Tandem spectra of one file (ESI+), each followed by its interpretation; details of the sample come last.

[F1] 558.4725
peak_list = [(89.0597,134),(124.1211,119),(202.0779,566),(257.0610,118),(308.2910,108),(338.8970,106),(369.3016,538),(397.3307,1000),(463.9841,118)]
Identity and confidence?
Likely formula C32H60O6 ([M+NH4]+, ion C32H64NO6+). Elutes at 709 s. Energy setting: 23.

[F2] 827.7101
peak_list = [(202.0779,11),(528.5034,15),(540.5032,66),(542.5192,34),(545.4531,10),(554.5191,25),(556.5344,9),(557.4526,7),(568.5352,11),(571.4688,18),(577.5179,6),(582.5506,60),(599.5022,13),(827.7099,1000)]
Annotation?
Tentative composition C51H96NaO6+. This scan alone may not settle the call. Elutes at 709 s. Energy setting: 23.

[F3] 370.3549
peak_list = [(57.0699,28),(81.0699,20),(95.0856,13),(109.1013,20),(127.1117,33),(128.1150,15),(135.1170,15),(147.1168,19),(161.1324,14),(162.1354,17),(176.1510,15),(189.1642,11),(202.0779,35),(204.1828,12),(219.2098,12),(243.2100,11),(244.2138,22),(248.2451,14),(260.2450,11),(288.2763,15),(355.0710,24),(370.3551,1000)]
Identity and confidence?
The ion is C27H45+. The selected precursor is its M+1 isotope peak. Elutes at 707 s. Energy setting: 23.

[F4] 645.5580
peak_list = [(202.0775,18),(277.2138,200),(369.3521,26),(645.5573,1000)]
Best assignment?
Tentatively the lipid CE 16:1 (C43H74O2, [M+Na]+). This ion alone may not settle the call. (p = 0.66). Elutes at 710 s. Energy setting: 23.
Fragment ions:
m/z 277.2138 C16H30NaO2+
m/z 369.3521 C27H45+
m/z 645.5573 C43H74NaO2+ (precursor)

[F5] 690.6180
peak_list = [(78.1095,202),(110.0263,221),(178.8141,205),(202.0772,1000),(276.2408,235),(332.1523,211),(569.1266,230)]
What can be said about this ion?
Tentative composition C47H80NO2+. This scan alone may not settle the call. Much of the strong signal is not assigned to this ion. Elutes at 712 s. Energy setting: 23.

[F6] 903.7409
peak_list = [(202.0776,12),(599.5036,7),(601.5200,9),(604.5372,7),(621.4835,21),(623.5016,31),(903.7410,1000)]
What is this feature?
Likely formula C57H100O6 ([M+Na]+, ion C57H100NaO6+). (p = 0.83). Elutes at 707 s. Energy setting: 23.
Fragment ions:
m/z 599.5036 C39H67O4+
m/z 601.5200 C39H69O4+
m/z 621.4835 C39H66NaO4+
m/z 903.7410 C57H100NaO6+ (precursor)

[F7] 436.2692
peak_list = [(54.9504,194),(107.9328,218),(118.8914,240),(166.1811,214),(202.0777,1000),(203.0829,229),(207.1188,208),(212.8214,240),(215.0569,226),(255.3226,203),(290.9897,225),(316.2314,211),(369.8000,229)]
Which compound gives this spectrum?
Tentative composition C24H38NO6+. This scan alone may not settle the call. Much of the strong signal is not assigned to this ion. Elutes at 711 s. Energy setting: 23.

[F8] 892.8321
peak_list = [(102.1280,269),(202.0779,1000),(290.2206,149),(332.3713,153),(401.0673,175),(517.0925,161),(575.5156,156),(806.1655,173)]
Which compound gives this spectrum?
Tentative composition C56H110NO6+. Elutes at 710 s. Energy setting: 23.

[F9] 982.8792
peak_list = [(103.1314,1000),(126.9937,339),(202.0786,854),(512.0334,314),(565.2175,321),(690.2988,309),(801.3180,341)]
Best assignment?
Tentative composition C63H116NO6+. Much of the strong signal is not assigned to this ion. Elutes at 706 s. Energy setting: 23.

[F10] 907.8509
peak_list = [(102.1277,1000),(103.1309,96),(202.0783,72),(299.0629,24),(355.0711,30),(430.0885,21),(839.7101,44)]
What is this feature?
Tentative composition C57H112NO6+. The selected precursor is its M+1 isotope peak. (p = 0.70). Elutes at 708 s. Energy setting: 23.

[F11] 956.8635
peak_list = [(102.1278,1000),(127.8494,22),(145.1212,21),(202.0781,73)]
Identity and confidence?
Tentative composition C61H114NO6+. (p = 0.79). Elutes at 712 s. Energy setting: 23.

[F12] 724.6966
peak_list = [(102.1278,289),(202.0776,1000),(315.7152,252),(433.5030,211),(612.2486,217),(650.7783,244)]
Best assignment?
Tentative composition C49H90NO2+. Elutes at 711 s. Energy setting: 23.

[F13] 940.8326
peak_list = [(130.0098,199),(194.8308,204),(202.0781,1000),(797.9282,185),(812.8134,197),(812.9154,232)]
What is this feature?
Tentative composition C60H110NO6+. Elutes at 710 s. Energy setting: 23.
Fragment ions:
m/z 812.8134 C59H104+•

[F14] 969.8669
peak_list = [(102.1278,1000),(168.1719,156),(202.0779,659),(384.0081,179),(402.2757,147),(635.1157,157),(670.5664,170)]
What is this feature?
Tentative composition C62H114NO6+. The selected precursor is its M+1 isotope peak. (p = 0.80). Elutes at 709 s. Energy setting: 23.

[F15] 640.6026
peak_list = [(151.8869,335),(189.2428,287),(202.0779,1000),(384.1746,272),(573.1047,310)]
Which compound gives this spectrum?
Tentative composition C43H78NO2+. Much of the strong signal is not assigned to this ion. Elutes at 711 s. Energy setting: 23.

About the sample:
Sample origin: Homo sapiens
Acquired on: Thermo Orbitrap Exploris 240
This injection: treatment: HCMV infection (TB40/E-GFP); time: 24 hours post infection; material: cultured fibroblast cells; strain: HFF-hTERT fibroblasts; chromatography: Reversed phase; Phenomenex Kinetex C18 (100 x 2.1mm,2.6um)
Title: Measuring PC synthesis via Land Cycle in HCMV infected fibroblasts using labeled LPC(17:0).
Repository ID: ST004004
